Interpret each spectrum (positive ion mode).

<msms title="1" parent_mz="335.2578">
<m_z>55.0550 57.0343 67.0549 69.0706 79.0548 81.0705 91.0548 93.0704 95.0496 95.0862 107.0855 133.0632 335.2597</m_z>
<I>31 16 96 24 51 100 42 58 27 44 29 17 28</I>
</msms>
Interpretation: Probably MG 18:3, C21H36O4, as [M+H-H2O]+. (p = 0.75). Collision energy 27.5.
Peak formulas, by exact mass: 55.0550 = C4H7+ | 57.0343 = C3H5O+ | 67.0549 = C5H7+ | 69.0706 = C5H9+ | 79.0548 = C6H7+ | 81.0705 = C6H9+ | 91.0548 = C7H7+ | 93.0704 = C7H9+ | 95.0496 = C6H7O+ | 95.0862 = C7H11+ | 107.0855 = C8H11+ | 335.2597 = precursor

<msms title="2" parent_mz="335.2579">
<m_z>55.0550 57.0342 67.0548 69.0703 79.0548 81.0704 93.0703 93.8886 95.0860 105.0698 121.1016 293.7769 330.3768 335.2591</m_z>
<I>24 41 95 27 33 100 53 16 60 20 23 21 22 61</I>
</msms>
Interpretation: Probably MG 18:3, C21H36O4, as [M+H-H2O]+. (p = 0.74). Collision energy 27.5.
Peak formulas, by exact mass: 55.0550 = C4H7+ | 57.0342 = C3H5O+ | 67.0548 = C5H7+ | 69.0703 = C5H9+ | 79.0548 = C6H7+ | 81.0704 = C6H9+ | 93.0703 = C7H9+ | 95.0860 = C7H11+ | 105.0698 = C8H9+ | 121.1016 = C9H13+ | 335.2591 = precursor

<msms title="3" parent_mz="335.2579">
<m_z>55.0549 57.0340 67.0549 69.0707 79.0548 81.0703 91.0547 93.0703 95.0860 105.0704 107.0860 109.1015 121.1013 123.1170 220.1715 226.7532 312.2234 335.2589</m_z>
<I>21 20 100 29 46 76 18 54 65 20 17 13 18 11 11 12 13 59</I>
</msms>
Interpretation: Probably MG 18:3, C21H36O4, as [M+H-H2O]+. (p = 0.75). Collision energy 27.5.
Peak formulas, by exact mass: 55.0549 = C4H7+ | 57.0340 = C3H5O+ | 67.0549 = C5H7+ | 69.0707 = C5H9+ | 79.0548 = C6H7+ | 81.0703 = C6H9+ | 91.0547 = C7H7+ | 93.0703 = C7H9+ | 95.0860 = C7H11+ | 105.0704 = C8H9+ | 107.0860 = C8H11+ | 109.1015 = C8H13+ | 121.1013 = C9H13+ | 123.1170 = C9H15+ | 335.2589 = precursor

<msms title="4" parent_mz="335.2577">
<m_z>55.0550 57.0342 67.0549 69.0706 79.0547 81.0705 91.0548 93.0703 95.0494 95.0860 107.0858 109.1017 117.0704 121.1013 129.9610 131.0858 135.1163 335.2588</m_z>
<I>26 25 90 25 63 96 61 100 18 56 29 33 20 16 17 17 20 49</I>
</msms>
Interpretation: Tentatively the lipid MG 18:3 (C21H36O4, [M+H-H2O]+). (p = 0.58). Collision energy 27.5.
Peak formulas, by exact mass: 55.0550 = C4H7+ | 57.0342 = C3H5O+ | 67.0549 = C5H7+ | 69.0706 = C5H9+ | 79.0547 = C6H7+ | 81.0705 = C6H9+ | 91.0548 = C7H7+ | 93.0703 = C7H9+ | 95.0494 = C6H7O+ | 95.0860 = C7H11+ | 107.0858 = C8H11+ | 109.1017 = C8H13+ | 117.0704 = C9H9+ | 121.1013 = C9H13+ | 131.0858 = C10H11+ | 135.1163 = C10H15+ | 335.2588 = precursor

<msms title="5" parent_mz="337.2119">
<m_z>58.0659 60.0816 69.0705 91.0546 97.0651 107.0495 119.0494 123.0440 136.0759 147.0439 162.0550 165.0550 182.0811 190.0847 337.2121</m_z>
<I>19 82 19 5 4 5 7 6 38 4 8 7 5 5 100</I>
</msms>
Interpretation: Ion formula probably C18H29N2O4+. (p = 0.66). Collision energy 27.5.
Peak formulas, by exact mass: 58.0659 = C3H8N+ | 60.0816 = C3H10N+ | 69.0705 = C5H9+ | 91.0546 = C7H7+ | 97.0651 = C6H9O+ | 107.0495 = C7H7O+ | 119.0494 = C8H7O+ | 123.0440 = C7H7O2+ | 136.0759 = C8H10NO+ | 147.0439 = C9H7O2+ | 162.0550 = C9H8NO2+ | 165.0550 = C9H9O3+ | 182.0811 = C9H12NO3+ | 337.2121 = precursor

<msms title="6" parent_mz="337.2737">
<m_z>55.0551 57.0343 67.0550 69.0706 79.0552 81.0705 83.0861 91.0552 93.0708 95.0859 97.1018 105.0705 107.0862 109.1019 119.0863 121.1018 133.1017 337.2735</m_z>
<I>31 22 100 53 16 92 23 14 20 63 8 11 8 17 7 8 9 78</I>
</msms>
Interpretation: Tentatively the lipid MG 18:2 (C21H38O4, [M+H-H2O]+). (p = 0.69). Collision energy 27.5.
Peak formulas, by exact mass: 55.0551 = C4H7+ | 57.0343 = C3H5O+ | 67.0550 = C5H7+ | 69.0706 = C5H9+ | 79.0552 = C6H7+ | 81.0705 = C6H9+ | 83.0861 = C6H11+ | 91.0552 = C7H7+ | 93.0708 = C7H9+ | 95.0859 = C7H11+ | 97.1018 = C7H13+ | 105.0705 = C8H9+ | 107.0862 = C8H11+ | 109.1019 = C8H13+ | 119.0863 = C9H11+ | 121.1018 = C9H13+ | 133.1017 = C10H13+ | 337.2735 = precursor

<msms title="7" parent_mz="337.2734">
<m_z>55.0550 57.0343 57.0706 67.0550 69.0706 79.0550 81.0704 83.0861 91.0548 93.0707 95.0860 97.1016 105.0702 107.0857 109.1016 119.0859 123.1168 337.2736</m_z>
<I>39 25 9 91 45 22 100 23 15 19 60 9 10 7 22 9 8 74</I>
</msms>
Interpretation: Tentatively the lipid MG 18:2 (C21H38O4, [M+H-H2O]+). (p = 0.70). Collision energy 27.5.
Peak formulas, by exact mass: 55.0550 = C4H7+ | 57.0343 = C3H5O+ | 57.0706 = C4H9+ | 67.0550 = C5H7+ | 69.0706 = C5H9+ | 79.0550 = C6H7+ | 81.0704 = C6H9+ | 83.0861 = C6H11+ | 91.0548 = C7H7+ | 93.0707 = C7H9+ | 95.0860 = C7H11+ | 97.1016 = C7H13+ | 105.0702 = C8H9+ | 107.0857 = C8H11+ | 109.1016 = C8H13+ | 119.0859 = C9H11+ | 123.1168 = C9H15+ | 337.2736 = precursor

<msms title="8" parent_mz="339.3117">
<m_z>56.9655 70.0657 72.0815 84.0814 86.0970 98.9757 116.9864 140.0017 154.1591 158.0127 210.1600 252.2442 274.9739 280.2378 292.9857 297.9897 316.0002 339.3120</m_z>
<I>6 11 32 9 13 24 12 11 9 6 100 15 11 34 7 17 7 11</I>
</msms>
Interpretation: Ion formula probably C19H39N4O+. (p = 0.51). Collision energy 27.5.
Peak formulas, by exact mass: 70.0657 = C4H8N+ | 72.0815 = C4H10N+ | 84.0814 = C5H10N+ | 86.0970 = C5H12N+ | 154.1591 = C10H20N+ | 210.1600 = C11H20N3O+ | 252.2442 = C15H30N3+ (loss of C4H9NO) | 339.3120 = precursor

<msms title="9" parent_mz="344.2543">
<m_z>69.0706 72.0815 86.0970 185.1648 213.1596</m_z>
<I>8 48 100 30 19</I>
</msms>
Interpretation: [M+H]+ of C17H33N3O4; a weak lead is Val-Leu-Ile, CCC(C)C(NC(=O)C(CC(C)C)NC(=O)C(N)C(C)C)C(=O)O or something close to it. Class: Polypeptides. (p = 0.52). Collision energy 27.5.
Peak formulas, by exact mass: 69.0706 = C5H9+ | 72.0815 = C4H10N+ | 86.0970 = C5H12N+ | 185.1648 = C10H21N2O+ | 213.1596 = C11H21N2O2+
Candidates for C17H33N3O4 [M+H]+, with the chance of each: Val-Ile-Ile, CCC(C)C(NC(=O)C(NC(=O)C(N)C(C)C)C(C)CC)C(=O)O: 6% | Val-Ile-Leu, CCC(C)C(NC(=O)C(N)C(C)C)C(=O)NC(CC(C)C)C(=O)O: 4% | Val-Leu-Ile, CCC(C)C(NC(=O)C(CC(C)C)NC(=O)C(N)C(C)C)C(=O)O: 3% | other: 87%

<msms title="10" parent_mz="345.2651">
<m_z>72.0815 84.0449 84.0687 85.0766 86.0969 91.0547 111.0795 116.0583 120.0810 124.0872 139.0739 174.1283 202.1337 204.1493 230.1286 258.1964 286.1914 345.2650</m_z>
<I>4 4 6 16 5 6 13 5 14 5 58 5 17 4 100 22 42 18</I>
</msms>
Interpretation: Neutral losses: C3H9N to 286.1914. Low-mass fragments fit 174.1283 C12H16N+, 124.0872 C6H10N3+, 120.0810 C8H10N+, 91.0547 C7H7+, 85.0766 C4H9N2+. Candidate ion formulas, none certain: C20H33N4O+ (94% of fragment height). Collision energy 27.5.

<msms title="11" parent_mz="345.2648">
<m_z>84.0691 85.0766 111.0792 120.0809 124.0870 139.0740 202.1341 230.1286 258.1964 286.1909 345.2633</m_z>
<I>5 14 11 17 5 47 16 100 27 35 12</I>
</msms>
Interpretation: Neutral losses: C3H9N to 286.1909. Low-mass fragments fit 124.0870 C6H10N3+, 120.0809 C8H10N+, 85.0766 C4H9N2+. Often a marker: 120.0809 (phenylalanine immonium); isomers are possible. Collision energy 27.5.

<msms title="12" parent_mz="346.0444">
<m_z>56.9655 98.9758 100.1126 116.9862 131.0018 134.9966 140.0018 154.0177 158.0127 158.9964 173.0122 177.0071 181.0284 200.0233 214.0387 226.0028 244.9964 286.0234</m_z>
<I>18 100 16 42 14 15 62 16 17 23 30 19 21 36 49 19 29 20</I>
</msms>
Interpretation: Likely calcium adduct ion: CaC11H16NO9+. (p = 0.65). Collision energy 27.5.

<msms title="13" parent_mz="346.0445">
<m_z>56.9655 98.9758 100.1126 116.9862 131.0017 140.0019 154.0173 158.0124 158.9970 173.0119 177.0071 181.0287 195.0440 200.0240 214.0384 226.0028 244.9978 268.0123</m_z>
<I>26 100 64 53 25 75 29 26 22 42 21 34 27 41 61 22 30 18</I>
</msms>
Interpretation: Likely calcium adduct ion: CaC11H16NO9+. (p = 0.65). Collision energy 27.5.

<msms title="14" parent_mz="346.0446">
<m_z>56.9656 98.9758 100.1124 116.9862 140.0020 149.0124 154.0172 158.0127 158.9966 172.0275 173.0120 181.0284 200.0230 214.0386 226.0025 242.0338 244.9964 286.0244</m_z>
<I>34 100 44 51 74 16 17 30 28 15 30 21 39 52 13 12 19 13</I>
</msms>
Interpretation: Likely calcium adduct ion: CaC11H16NO9+. (p = 0.65). Collision energy 27.5.

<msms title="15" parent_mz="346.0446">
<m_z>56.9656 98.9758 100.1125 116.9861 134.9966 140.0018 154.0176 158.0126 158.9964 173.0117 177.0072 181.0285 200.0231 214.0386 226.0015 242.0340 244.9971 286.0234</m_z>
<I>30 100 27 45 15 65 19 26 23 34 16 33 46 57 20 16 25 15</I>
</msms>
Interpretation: Likely calcium adduct ion: CaC11H16NO9+. (p = 0.65). Collision energy 27.5.

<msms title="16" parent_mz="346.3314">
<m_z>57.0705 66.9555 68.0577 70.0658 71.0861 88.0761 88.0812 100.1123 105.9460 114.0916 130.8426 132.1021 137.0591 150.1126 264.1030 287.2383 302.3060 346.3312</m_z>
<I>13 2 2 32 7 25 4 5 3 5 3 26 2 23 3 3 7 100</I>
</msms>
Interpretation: [M]+ of C20H44NO3; a weak lead is tris(2-hydroxyethyl)-tetradecylazanium, CCCCCCCCCCCCCC[N+](CCO)(CCO)CCO or something close to it. Class: Organonitrogen compounds. (p = 0.52). Collision energy 27.5.
Peak formulas, by exact mass: 57.0705 = C4H9+ | 70.0658 = C4H8N+ | 71.0861 = C5H11+ | 88.0761 = C4H10NO+ | 100.1123 = C6H14N+ | 114.0916 = C6H12NO+ | 132.1021 = C6H14NO2+ | 150.1126 = C6H16NO3+ | 302.3060 = C18H40NO2+ (loss of C2H4O) | 346.3312 = precursor
Candidates for C20H44NO3 [M]+, with the chance of each: tris(2-hydroxyethyl)-tetradecylazanium, CCCCCCCCCCCCCC[N+](CCO)(CCO)CCO: 52% | other: 48%

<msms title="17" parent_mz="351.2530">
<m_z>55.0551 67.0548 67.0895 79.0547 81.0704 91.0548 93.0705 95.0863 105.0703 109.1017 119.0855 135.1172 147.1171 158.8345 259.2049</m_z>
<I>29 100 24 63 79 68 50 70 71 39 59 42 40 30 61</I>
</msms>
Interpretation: Tentatively the lipid MG 18:4 (C21H34O4, [M+H]+). (p = 0.64). Collision energy 27.5.
Peak formulas, by exact mass: 55.0551 = C4H7+ | 67.0548 = C5H7+ | 79.0547 = C6H7+ | 81.0704 = C6H9+ | 91.0548 = C7H7+ | 93.0705 = C7H9+ | 95.0863 = C7H11+ | 105.0703 = C8H9+ | 109.1017 = C8H13+ | 119.0855 = C9H11+ | 135.1172 = C10H15+ | 147.1171 = C11H15+

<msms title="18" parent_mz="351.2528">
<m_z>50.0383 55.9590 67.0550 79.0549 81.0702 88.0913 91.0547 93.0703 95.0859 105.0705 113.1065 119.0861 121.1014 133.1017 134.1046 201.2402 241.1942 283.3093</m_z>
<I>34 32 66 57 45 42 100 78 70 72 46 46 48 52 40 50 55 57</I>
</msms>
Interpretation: Ion C21H35O4+, likely [M+H]+ of C21H34O4; structure open. (p = 0.80). Collision energy 27.5.
Peak formulas, by exact mass: 67.0550 = C5H7+ | 79.0549 = C6H7+ | 81.0702 = C6H9+ | 91.0547 = C7H7+ | 93.0703 = C7H9+ | 95.0859 = C7H11+ | 105.0705 = C8H9+ | 119.0861 = C9H11+ | 121.1014 = C9H13+ | 133.1017 = C10H13+
Candidates for C21H34O4 [M+H]+, with the chance of each: Tetrahydrocorticosterone, CC12CC(O)C3C(CCC4CC(O)CCC43C)C1CCC2C(=O)CO: 13% | other: 87%

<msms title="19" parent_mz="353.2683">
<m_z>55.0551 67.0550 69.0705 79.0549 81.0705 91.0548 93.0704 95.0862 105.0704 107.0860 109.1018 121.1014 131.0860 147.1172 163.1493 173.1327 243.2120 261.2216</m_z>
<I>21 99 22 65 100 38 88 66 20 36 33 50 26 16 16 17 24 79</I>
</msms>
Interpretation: Tentatively the lipid MG 18:3 (C21H36O4, [M+H]+). (p = 0.56). Collision energy 27.5.
Peak formulas, by exact mass: 55.0551 = C4H7+ | 67.0550 = C5H7+ | 69.0705 = C5H9+ | 79.0549 = C6H7+ | 81.0705 = C6H9+ | 91.0548 = C7H7+ | 93.0704 = C7H9+ | 95.0862 = C7H11+ | 105.0704 = C8H9+ | 107.0860 = C8H11+ | 109.1018 = C8H13+ | 121.1014 = C9H13+ | 131.0860 = C10H11+ | 147.1172 = C11H15+ | 163.1493 = C12H19+ | 173.1327 = C13H17+ | 243.2120 = C18H27+ | 261.2216 = C18H29O+ (loss of C3H8O3)

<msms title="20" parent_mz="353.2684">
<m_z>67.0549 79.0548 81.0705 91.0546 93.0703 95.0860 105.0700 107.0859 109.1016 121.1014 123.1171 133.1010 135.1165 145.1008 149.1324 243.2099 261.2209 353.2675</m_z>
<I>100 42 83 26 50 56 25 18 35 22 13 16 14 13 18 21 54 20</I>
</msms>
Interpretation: Tentatively the lipid MG 18:3 (C21H36O4, [M+H]+). (p = 0.55). Collision energy 27.5.
Peak formulas, by exact mass: 67.0549 = C5H7+ | 79.0548 = C6H7+ | 81.0705 = C6H9+ | 91.0546 = C7H7+ | 93.0703 = C7H9+ | 95.0860 = C7H11+ | 105.0700 = C8H9+ | 107.0859 = C8H11+ | 109.1016 = C8H13+ | 121.1014 = C9H13+ | 123.1171 = C9H15+ | 133.1010 = C10H13+ | 135.1165 = C10H15+ | 145.1008 = C11H13+ | 149.1324 = C11H17+ | 261.2209 = C18H29O+ (loss of C3H8O3) | 353.2675 = precursor

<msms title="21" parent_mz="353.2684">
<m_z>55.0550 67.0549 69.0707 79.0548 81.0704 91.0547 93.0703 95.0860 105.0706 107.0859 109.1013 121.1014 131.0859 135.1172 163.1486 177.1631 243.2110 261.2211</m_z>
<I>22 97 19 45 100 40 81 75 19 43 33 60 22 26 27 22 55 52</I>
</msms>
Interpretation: Tentatively the lipid MG 18:3 (C21H36O4, [M+H]+). (p = 0.56). Collision energy 27.5.
Peak formulas, by exact mass: 55.0550 = C4H7+ | 67.0549 = C5H7+ | 69.0707 = C5H9+ | 79.0548 = C6H7+ | 81.0704 = C6H9+ | 91.0547 = C7H7+ | 93.0703 = C7H9+ | 95.0860 = C7H11+ | 105.0706 = C8H9+ | 107.0859 = C8H11+ | 109.1013 = C8H13+ | 121.1014 = C9H13+ | 131.0859 = C10H11+ | 135.1172 = C10H15+ | 163.1486 = C12H19+ | 243.2110 = C18H27+ | 261.2211 = C18H29O+ (loss of C3H8O3)

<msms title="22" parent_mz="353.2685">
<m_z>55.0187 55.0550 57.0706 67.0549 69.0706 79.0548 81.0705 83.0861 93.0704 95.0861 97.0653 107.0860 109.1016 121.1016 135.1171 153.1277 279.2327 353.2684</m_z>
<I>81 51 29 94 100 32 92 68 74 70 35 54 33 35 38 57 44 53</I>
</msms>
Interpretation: Tentatively the lipid MG 18:2;O (C21H38O5, [M+H-H2O]+). (p = 0.51). Collision energy 27.5.
Peak formulas, by exact mass: 55.0187 = C3H3O+ | 55.0550 = C4H7+ | 57.0706 = C4H9+ | 67.0549 = C5H7+ | 69.0706 = C5H9+ | 79.0548 = C6H7+ | 81.0705 = C6H9+ | 83.0861 = C6H11+ | 93.0704 = C7H9+ | 95.0861 = C7H11+ | 97.0653 = C6H9O+ | 107.0860 = C8H11+ | 109.1016 = C8H13+ | 121.1016 = C9H13+ | 135.1171 = C10H15+ | 153.1277 = C10H17O+ | 279.2327 = C18H31O2+ (loss of C3H6O2) | 353.2684 = precursor

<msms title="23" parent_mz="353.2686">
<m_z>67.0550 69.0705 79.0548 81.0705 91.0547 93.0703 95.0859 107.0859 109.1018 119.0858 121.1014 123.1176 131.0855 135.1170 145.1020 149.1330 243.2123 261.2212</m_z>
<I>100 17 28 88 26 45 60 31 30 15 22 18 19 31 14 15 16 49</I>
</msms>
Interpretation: Tentatively the lipid MG 18:3 (C21H36O4, [M+H]+). (p = 0.56). Collision energy 27.5.
Peak formulas, by exact mass: 67.0550 = C5H7+ | 69.0705 = C5H9+ | 79.0548 = C6H7+ | 81.0705 = C6H9+ | 91.0547 = C7H7+ | 93.0703 = C7H9+ | 95.0859 = C7H11+ | 107.0859 = C8H11+ | 109.1018 = C8H13+ | 119.0858 = C9H11+ | 121.1014 = C9H13+ | 123.1176 = C9H15+ | 131.0855 = C10H11+ | 135.1170 = C10H15+ | 145.1020 = C11H13+ | 149.1330 = C11H17+ | 261.2212 = C18H29O+ (loss of C3H8O3)

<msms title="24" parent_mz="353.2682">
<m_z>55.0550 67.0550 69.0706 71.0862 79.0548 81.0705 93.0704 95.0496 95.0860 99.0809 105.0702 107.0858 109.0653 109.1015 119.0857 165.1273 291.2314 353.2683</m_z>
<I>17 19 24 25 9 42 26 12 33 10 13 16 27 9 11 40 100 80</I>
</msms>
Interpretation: Ion C21H37O4+, likely [M+H]+ of C21H36O4; structure open. Class: Fatty Acyls. (p = 0.87). Collision energy 27.5.
Peak formulas, by exact mass: 55.0550 = C4H7+ | 67.0550 = C5H7+ | 69.0706 = C5H9+ | 71.0862 = C5H11+ | 79.0548 = C6H7+ | 81.0705 = C6H9+ | 93.0704 = C7H9+ | 95.0496 = C6H7O+ | 95.0860 = C7H11+ | 99.0809 = C6H11O+ | 105.0702 = C8H9+ | 107.0858 = C8H11+ | 109.0653 = C7H9O+ | 109.1015 = C8H13+ | 119.0857 = C9H11+ | 165.1273 = C11H17O+ | 353.2683 = precursor
Candidates for C21H36O4 [M+H]+, with the chance of each: CCCCCc1cc(C)c(CCCCCCCCC(=O)OCCO)o1 (in silico): 10% | CCCCc1oc(CCCCCCCCC(=O)OCCO)c(C)c1C (in silico): 3% | other: 87%

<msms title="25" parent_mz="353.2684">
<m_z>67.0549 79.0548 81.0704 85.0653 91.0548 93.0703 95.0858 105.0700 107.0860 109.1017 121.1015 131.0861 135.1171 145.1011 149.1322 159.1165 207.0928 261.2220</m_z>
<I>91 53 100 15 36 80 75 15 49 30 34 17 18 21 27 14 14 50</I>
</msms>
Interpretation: Tentatively the lipid MG 18:3 (C21H36O4, [M+H]+). (p = 0.55). Collision energy 27.5.
Peak formulas, by exact mass: 67.0549 = C5H7+ | 79.0548 = C6H7+ | 81.0704 = C6H9+ | 85.0653 = C5H9O+ | 91.0548 = C7H7+ | 93.0703 = C7H9+ | 95.0858 = C7H11+ | 105.0700 = C8H9+ | 107.0860 = C8H11+ | 109.1017 = C8H13+ | 121.1015 = C9H13+ | 131.0861 = C10H11+ | 135.1171 = C10H15+ | 145.1011 = C11H13+ | 149.1322 = C11H17+ | 159.1165 = C12H15+ | 261.2220 = C18H29O+ (loss of C3H8O3)

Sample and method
Source given for the study: Physcomitrium patens
Acquired on: Q Exactive
Dataset: Reference metabolome of Physcomitrium patens, several tissues, redundant spectra removed
